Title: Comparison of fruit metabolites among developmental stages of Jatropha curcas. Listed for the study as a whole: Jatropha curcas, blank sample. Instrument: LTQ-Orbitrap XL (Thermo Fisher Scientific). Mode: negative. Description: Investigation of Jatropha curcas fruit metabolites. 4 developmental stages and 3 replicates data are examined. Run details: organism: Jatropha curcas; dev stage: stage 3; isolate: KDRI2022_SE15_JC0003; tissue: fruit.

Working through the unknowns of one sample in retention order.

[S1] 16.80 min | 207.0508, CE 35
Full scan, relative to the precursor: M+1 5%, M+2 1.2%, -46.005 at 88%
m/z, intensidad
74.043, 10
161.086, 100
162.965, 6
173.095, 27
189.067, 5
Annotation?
Ion formula probably C7H11O7-. This ion alone may not settle the call. Some main peaks are unassigned, so the spectrum may be mixed.

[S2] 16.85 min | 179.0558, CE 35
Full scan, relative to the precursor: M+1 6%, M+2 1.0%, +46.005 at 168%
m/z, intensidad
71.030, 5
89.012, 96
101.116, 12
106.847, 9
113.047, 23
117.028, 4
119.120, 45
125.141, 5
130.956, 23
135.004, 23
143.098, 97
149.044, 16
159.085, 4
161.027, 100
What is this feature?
Ion formula probably C6H11O6-. This ion alone may not settle the call. Some main peaks are unassigned, so the spectrum may be mixed.

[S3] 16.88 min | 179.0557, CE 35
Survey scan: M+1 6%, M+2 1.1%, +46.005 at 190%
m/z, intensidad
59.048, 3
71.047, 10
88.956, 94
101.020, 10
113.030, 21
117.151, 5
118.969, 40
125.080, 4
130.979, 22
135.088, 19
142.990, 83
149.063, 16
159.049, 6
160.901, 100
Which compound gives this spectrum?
Ion formula probably C6H11O6-. This ion alone may not settle the call. Some main peaks are unassigned, so the spectrum may be mixed.

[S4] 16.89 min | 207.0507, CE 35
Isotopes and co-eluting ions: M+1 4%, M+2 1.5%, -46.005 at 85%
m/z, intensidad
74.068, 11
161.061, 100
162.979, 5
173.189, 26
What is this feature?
Ion formula probably C7H11O7-. This ion alone may not settle the call. Some main peaks are unassigned, so the spectrum may be mixed.

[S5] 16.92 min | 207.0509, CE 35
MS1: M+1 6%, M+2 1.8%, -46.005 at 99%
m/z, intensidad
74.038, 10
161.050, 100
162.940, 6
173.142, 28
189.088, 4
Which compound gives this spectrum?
Ion formula probably C7H11O7-. Some main peaks are unassigned, so the spectrum may be mixed.

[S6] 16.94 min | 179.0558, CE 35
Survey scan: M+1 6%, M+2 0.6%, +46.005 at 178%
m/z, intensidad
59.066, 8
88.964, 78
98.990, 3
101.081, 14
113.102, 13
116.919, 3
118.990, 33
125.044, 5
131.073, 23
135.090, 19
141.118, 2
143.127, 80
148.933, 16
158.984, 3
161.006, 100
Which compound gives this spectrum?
Ion formula probably C6H11O6-. This ion alone may not settle the call. Some main peaks are unassigned, so the spectrum may be mixed.

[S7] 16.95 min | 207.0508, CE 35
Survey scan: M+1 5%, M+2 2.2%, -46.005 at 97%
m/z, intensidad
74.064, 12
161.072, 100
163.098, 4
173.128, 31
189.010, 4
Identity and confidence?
Ion formula probably C7H11O7-. This ion alone may not settle the call. Some main peaks are unassigned, so the spectrum may be mixed.

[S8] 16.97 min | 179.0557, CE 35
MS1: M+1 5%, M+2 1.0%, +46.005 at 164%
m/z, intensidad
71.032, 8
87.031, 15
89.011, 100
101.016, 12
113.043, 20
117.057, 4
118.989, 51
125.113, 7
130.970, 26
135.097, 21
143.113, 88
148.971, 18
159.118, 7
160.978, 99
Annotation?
Ion formula probably C6H11O6-. This ion alone may not settle the call. Some main peaks are unassigned, so the spectrum may be mixed.

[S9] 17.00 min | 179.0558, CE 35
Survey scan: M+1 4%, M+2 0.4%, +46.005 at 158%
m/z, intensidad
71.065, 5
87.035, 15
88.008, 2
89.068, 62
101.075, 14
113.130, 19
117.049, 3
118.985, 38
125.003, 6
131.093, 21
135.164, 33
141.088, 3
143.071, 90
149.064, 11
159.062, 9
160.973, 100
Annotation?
Ion formula probably C6H11O6-. This ion alone may not settle the call. Some main peaks are unassigned, so the spectrum may be mixed.

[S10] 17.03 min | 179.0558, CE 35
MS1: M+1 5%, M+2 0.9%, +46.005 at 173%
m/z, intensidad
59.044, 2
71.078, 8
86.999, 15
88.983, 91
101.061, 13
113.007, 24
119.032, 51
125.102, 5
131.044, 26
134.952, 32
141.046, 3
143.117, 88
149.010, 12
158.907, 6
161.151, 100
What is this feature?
Ion formula probably C6H11O6-. This ion alone may not settle the call. Some main peaks are unassigned, so the spectrum may be mixed.

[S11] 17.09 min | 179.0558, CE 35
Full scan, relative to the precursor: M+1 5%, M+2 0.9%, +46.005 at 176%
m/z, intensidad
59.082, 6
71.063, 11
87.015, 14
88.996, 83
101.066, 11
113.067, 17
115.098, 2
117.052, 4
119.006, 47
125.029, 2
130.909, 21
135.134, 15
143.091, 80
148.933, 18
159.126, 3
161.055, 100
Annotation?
Ion formula probably C6H11O6-. This ion alone may not settle the call. Some main peaks are unassigned, so the spectrum may be mixed.

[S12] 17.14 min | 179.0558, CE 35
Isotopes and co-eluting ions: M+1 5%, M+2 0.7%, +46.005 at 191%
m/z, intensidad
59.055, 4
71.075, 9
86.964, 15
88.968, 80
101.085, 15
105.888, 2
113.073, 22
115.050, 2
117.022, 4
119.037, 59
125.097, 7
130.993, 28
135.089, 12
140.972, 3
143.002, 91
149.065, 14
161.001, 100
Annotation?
Ion formula probably C6H11O6-. This ion alone may not settle the call. Some main peaks are unassigned, so the spectrum may be mixed.

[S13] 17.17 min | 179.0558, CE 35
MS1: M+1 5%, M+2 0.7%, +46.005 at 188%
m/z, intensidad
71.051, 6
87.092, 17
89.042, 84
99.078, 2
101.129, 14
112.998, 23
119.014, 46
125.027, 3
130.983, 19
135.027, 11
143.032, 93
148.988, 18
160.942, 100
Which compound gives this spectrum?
Ion formula probably C6H11O6-. This ion alone may not settle the call. Some main peaks are unassigned, so the spectrum may be mixed.

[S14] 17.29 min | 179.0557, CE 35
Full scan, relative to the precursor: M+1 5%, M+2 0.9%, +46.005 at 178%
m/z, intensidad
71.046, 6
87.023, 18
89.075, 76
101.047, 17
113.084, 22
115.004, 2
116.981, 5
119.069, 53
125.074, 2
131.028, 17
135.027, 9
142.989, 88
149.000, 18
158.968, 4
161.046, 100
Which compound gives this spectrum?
Ion formula probably C6H11O6-. This ion alone may not settle the call. Some main peaks are unassigned, so the spectrum may be mixed.

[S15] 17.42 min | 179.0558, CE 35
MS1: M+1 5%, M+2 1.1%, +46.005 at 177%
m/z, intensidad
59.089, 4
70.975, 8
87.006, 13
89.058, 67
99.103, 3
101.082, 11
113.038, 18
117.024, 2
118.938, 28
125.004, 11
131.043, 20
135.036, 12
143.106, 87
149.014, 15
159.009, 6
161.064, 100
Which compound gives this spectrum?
Ion formula probably C6H11O6-. This ion alone may not settle the call. Some main peaks are unassigned, so the spectrum may be mixed.

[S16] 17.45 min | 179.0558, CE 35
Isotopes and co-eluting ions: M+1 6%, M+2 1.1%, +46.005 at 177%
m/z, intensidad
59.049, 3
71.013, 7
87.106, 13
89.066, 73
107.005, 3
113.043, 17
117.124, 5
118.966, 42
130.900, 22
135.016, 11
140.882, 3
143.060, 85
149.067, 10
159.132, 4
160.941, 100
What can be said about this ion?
Ion formula probably C6H11O6-. This ion alone may not settle the call. Some main peaks are unassigned, so the spectrum may be mixed.
